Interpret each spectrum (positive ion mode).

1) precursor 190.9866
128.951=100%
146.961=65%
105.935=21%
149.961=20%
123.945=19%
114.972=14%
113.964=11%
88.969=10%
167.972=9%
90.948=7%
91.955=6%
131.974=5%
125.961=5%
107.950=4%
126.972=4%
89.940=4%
Likely inorganic or metal-containing ion. Elutes at 0.9 min.

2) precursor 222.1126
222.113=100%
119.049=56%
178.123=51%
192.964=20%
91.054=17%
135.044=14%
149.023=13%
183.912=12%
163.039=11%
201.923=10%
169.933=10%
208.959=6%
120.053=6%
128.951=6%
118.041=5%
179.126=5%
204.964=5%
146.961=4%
Precursor loses CO2 to 178.123, C3H9N to 163.039. Likely formula C12H15NO3 ([M+H]+, ion C12H16NO3+). A better scan would help confirm this. Elutes at 0.9 min.

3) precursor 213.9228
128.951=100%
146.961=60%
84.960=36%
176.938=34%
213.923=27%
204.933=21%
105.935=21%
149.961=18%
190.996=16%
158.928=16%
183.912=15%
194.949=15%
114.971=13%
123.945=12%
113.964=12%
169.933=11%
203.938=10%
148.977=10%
Likely inorganic or metal-containing ion. Elutes at 0.9 min.

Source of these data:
Acquired on: Q Exactive
Method: positive mode
Run type: blank
Study: Marine DOM Hawaii K-Bay Survey
